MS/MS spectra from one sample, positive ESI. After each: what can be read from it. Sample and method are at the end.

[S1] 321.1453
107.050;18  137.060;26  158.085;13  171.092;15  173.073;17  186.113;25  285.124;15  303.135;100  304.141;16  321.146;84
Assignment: Likely formula C16H20N2O5 ([M+H]+, ion C16H21N2O5+). This scan alone may not settle the call. Confidence 0.74. Retention 2.1 min.
Peaks:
- 321.146 C16H21N2O5+ (precursor)
- 303.135 C16H19N2O4+
- 285.124 C16H17N2O3+
- 186.113 C9H16NO3+
- 173.073 C10H9N2O+
- 171.092 C11H11N2+
- 158.085 C10H10N2+•
- 137.060 C8H9O2+
- 107.050 C7H7O+

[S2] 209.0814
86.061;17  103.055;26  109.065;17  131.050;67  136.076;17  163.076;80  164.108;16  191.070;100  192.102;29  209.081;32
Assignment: Best ion formula, uncertain: C11H13O4+. Another ion of the same compound would help confirm this. Retention 2.0 min.

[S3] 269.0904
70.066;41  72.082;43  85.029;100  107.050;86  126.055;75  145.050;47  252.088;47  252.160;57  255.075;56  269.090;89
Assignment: Fragments with one fitting formula: 126.055 C6H8NO2+, 107.050 C7H7O+, 85.029 C4H5O2+, 72.082 C4H10N+, 70.066 C4H8N+. Formula: undetermined. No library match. Retention 2.1 min.

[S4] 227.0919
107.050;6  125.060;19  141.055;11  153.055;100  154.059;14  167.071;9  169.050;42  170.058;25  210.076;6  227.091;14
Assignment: [M+H]+ of C11H14O5; a weak lead is 2,6-dimethoxy-1-acetonylquinol, COC1=CC(=O)C=C(OC)C1(O)CC(C)=O or something close to it. Confidence 0.50. Retention 2.0 min.
Peaks:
- 227.091 C11H15O5+ (precursor)
- 170.058 C8H10O4+•
- 169.050 C8H9O4+
- 167.071 C9H11O3+
- 153.055 C8H9O3+
- 141.055 C7H9O3+
- 125.060 C7H9O2+
- 107.050 C7H7O+
Possible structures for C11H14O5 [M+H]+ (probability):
- 2,6-dimethoxy-1-acetonylquinol, COC1=CC(=O)C=C(OC)C1(O)CC(C)=O, p=0.28
- (2'-oxodelitpyrone A, CCC(=O)C(O)c1c(OC)cc(=O)oc1C, p=0.03
- none of these, p=0.69

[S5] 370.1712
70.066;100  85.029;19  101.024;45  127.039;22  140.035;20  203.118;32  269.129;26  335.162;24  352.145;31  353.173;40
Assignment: Ion formula C14H28NO10+; adduct and structure open. This scan alone may not settle the call. Confidence 0.97. Retention 1.9 min.
Peaks:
- 127.039 C6H7O3+
- 101.024 C4H5O3+
- 85.029 C4H5O2+

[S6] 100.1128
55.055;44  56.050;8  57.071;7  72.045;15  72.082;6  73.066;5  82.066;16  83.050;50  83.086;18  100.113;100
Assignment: Likely formula C6H13N ([M+H]+, ion C6H14N+). Confidence 0.95. Retention 2.0 min.
Peaks:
- 100.113 C6H14N+ (precursor)
- 83.086 C6H11+
- 72.082 C4H10N+
- 57.071 C4H9+
- 56.050 C3H6N+
- 55.055 C4H7+

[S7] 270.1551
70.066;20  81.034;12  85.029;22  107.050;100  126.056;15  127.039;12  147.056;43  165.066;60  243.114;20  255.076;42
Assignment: Best ion formula, uncertain: C10H24NO7+. Confidence 0.79. Retention 2.1 min.
Peaks:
- 127.039 C6H7O3+
- 107.050 C7H7O+
- 85.029 C4H5O2+
- 81.034 C5H5O+

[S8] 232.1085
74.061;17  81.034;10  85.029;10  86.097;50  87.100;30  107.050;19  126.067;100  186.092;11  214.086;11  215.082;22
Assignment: Likely formula C12H13N3O2 ([M+H]+, ion C12H14N3O2+). Confidence 0.81. Retention 2.0 min.
Peaks:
- 215.082 C12H11N2O2+
- 126.067 C5H8N3O+
- 107.050 C7H7O+
- 85.029 C4H5O2+
- 81.034 C5H5O+
- 74.061 C3H8NO+

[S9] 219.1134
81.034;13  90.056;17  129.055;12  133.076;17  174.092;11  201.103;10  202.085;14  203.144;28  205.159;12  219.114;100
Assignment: Ion formula C12H15N2O2+; adduct and structure open. Confidence 0.93. Retention 2.0 min.
Peaks:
- 219.114 C12H15N2O2+ (precursor)
- 201.103 C12H13N2O+
- 174.092 C11H12NO+
- 133.076 C8H9N2+
- 90.056 C3H8NO2+
- 81.034 C5H5O+

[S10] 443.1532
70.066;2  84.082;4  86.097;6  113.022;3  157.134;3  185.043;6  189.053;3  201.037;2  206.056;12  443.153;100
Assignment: Candidate ion formulas, none certain: C16H23N6O9+, score 0.52. The first would be C16H22N6O9 as [M+H]+. If C16H23N6O9+: main product ions: 189.053 C7H5N6O+, 157.134 C8H17N2O+, 86.097 C5H12N+, 84.082 C5H10N+, 70.066 C4H8N+. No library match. Retention 2.0 min.

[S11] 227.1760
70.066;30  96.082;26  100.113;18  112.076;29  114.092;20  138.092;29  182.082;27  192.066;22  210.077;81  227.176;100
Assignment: Ion formula C12H23N2O2+; adduct and structure open. This scan alone may not settle the call. Retention 1.9 min.

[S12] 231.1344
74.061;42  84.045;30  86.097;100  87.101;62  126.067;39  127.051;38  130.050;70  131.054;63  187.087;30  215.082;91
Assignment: [M+H]+ of C10H18N2O4; a weak lead is valerylglutamine, CCCCC(=O)NC(CCC(N)=O)C(=O)O or something close to it. Likely class: Carboxylic acids and derivatives. Confidence 0.51. Retention 2.1 min.
Peaks:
- 130.050 C5H8NO3+
- 127.051 C5H7N2O2+
- 86.097 C5H12N+
- 84.045 C4H6NO+
- 74.061 C3H8NO+

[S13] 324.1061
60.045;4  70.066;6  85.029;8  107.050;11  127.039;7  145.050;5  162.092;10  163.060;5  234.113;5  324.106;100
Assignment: Likely formula C13H19NO7 ([M+Na]+, ion C13H19NNaO7+). Another ion of the same compound would help confirm this. Confidence 0.79. Retention 2.1 min.
Peaks:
- 324.106 C13H19NNaO7+ (precursor)
- 163.060 C6H11O5+
- 162.092 C10H12NO+
- 145.050 C6H9O4+
- 127.039 C6H7O3+
- 107.050 C7H7O+
- 85.029 C4H5O2+
- 70.066 C4H8N+
- 60.045 C2H6NO+

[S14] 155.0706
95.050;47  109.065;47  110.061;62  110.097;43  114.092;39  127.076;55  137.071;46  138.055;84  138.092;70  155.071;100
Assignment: Mass differences fit CO to 127.076, CH2O2 to 109.065, C2H4O2 to 95.050. Fragments with one fitting formula: 127.076 C7H11O2+, 110.061 C6H8NO+, 109.065 C7H9O+, 95.050 C6H7O+. Formula: undetermined. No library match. Retention 2.1 min.

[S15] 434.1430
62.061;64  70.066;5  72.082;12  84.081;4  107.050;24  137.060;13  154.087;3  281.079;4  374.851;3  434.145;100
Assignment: Fragments with one fitting formula: 107.050 C7H7O+, 84.081 C5H10N+, 72.082 C4H10N+, 70.066 C4H8N+. Formula: undetermined. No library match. Retention 2.0 min.

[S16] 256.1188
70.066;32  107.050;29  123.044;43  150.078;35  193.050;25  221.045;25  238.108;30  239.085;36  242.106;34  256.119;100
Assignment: Best ion formula, uncertain: C12H18NO5+. Confidence 0.87. Retention 2.2 min.
Peaks:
- 256.119 C12H18NO5+ (precursor)
- 238.108 C12H16NO4+
- 193.050 C10H9O4+
- 150.078 C5H12NO4+
- 123.044 C7H7O2+
- 107.050 C7H7O+
- 70.066 C4H8N+

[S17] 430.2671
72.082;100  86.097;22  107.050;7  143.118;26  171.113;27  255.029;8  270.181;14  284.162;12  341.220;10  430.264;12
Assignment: Likely formula C19H35N5O6 ([M+H]+, ion C19H36N5O6+). Confidence 0.81. Retention 1.9 min.
Peaks:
- 430.264 C19H36N5O6+ (precursor)
- 341.220 C16H29N4O4+
- 284.162 C13H22N3O4+
- 171.113 C8H15N2O2+
- 143.118 C7H15N2O+
- 107.050 C7H7O+
- 86.097 C5H12N+
- 72.082 C4H10N+

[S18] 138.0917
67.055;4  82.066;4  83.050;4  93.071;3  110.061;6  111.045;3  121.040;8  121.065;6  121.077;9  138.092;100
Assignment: Ion formula C8H12NO+; adduct and structure open. Confidence 0.91. Retention 2.0 min.
Peaks:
- 138.092 C8H12NO+ (precursor)
- 121.065 C8H9O+
- 110.061 C6H8NO+
- 93.071 C7H9+
- 83.050 C5H7O+
- 82.066 C5H8N+
- 67.055 C5H7+

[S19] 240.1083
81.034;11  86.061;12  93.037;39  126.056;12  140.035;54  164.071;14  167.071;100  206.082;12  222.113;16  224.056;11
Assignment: Fragments with one fitting formula: 86.061 C4H8NO+. Formula: undetermined. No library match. Retention 2.1 min.

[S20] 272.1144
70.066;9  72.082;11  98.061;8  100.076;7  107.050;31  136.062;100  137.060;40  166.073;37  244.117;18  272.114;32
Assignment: Fragments with one fitting formula: 166.073 C6H8N5O+, 136.062 C5H6N5+, 107.050 C7H7O+, 100.076 C5H10NO+, 98.061 C5H8NO+, 70.066 C4H8N+. Formula: undetermined. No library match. Retention 2.0 min.

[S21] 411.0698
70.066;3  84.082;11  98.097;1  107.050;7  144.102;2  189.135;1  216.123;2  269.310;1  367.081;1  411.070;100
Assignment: Fragments with one fitting formula: 107.050 C7H7O+, 98.097 C6H12N+, 84.082 C5H10N+, 70.066 C4H8N+. Formula: undetermined. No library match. Retention 1.9 min.

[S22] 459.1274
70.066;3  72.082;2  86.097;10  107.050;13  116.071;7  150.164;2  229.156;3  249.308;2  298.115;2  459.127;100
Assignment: Fragments with one fitting formula: 116.071 C5H10NO2+, 107.050 C7H7O+, 86.097 C5H12N+, 72.082 C4H10N+, 70.066 C4H8N+. Formula: undetermined. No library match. Retention 2.0 min.

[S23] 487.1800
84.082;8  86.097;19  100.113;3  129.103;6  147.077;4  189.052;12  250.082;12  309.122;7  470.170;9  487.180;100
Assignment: Fragments with one fitting formula: 147.077 C5H11N2O3+, 129.103 C6H13N2O+, 100.113 C6H14N+, 86.097 C5H12N+, 84.082 C5H10N+. Formula: undetermined. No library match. Retention 2.0 min.

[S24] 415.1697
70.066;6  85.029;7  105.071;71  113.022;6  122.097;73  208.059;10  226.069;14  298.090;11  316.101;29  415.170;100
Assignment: Fragments with one fitting formula: 122.097 C8H12N+, 105.071 C8H9+, 85.029 C4H5O2+, 70.066 C4H8N+. Formula: undetermined. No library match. Retention 2.2 min.

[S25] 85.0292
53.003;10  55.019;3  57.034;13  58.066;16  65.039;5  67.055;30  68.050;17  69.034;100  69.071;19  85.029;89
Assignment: Best ion formula, uncertain: C4H5O2+. Retention 2.0 min.

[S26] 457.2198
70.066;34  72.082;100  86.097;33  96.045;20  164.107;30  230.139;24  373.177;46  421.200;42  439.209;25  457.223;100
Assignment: Mass differences fit 2 H2O to 421.200. Fragments with one fitting formula: 96.045 C5H6NO+, 86.097 C5H12N+, 72.082 C4H10N+. Candidate ion formulas, none certain: C21H33N2O9+, score 0.29. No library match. Retention 1.9 min.

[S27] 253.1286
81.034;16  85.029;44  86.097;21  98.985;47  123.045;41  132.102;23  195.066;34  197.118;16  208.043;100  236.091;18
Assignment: Fragments with one fitting formula: 132.102 C6H14NO2+, 86.097 C5H12N+. Formula: undetermined. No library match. Retention 2.1 min.

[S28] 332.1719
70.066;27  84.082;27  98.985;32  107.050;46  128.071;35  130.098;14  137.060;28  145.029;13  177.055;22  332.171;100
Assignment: Fragments with one fitting formula: 130.098 C5H12N3O+, 128.071 C6H10NO2+, 107.050 C7H7O+, 84.082 C5H10N+. Formula: undetermined. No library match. Retention 2.1 min.

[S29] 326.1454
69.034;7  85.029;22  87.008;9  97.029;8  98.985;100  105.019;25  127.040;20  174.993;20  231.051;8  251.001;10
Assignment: Likely formula C12H20O9 ([M+NH4]+, ion C12H24NO9+). Much of the strong signal is not assigned to this ion. Retention 2.0 min.

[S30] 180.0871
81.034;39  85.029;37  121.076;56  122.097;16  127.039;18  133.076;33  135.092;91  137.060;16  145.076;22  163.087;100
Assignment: Best ion formula, uncertain: C6H14NO5+. Much of the strong signal is not assigned to this ion. Retention 2.0 min.

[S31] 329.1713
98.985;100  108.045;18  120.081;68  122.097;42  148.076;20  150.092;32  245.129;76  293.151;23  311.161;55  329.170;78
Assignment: Mass differences fit H2O to 311.161, 2 H2O to 293.151. Fragments with one fitting formula: 150.092 C9H12NO+, 122.097 C8H12N+, 120.081 C8H10N+, 108.045 C6H6NO+. Formula: undetermined. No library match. Retention 2.0 min.

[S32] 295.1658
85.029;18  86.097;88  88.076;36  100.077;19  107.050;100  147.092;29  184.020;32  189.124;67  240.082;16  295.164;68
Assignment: Candidate ion formulas, none certain: C15H23N2O4+, score 0.52. The first would be C15H22N2O4 as [M+H]+. If C15H23N2O4+: assigned ions: 189.124 C8H17N2O3+, 147.092 C9H11N2+, 107.050 C7H7O+, 100.077 C5H10NO+, 88.076 C4H10NO+, 86.097 C5H12N+, 85.029 C4H5O2+. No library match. Retention 2.1 min.

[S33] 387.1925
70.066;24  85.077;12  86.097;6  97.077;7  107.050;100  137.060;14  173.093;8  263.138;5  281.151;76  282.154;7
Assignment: Candidate ion formulas, none certain: C21H27N2O5+, score 0.68. The first would be C21H26N2O5 as [M+H]+. If C21H27N2O5+: fragment formulas: 281.151 C14H21N2O4+, 173.093 C7H13N2O3+, 137.060 C8H9O2+, 107.050 C7H7O+, 97.077 C5H9N2+, 86.097 C5H12N+, 85.077 C4H9N2+, 70.066 C4H8N+. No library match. Retention 2.0 min.

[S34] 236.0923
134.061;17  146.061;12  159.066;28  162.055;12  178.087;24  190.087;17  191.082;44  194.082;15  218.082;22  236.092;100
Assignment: Ion formula C12H14NO4+; adduct and structure open. Confidence 0.99. Retention 2.1 min.
Peaks:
- 236.092 C12H14NO4+ (precursor)
- 218.082 C12H12NO3+
- 194.082 C10H12NO3+
- 190.087 C11H12NO2+
- 178.087 C10H12NO2+
- 159.066 C7H11O4+
- 146.061 C9H8NO+
- 134.061 C8H8NO+

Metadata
Species: Cyrtopodium glutiniferum
Acquired on: Q Exactive Plus
Preparation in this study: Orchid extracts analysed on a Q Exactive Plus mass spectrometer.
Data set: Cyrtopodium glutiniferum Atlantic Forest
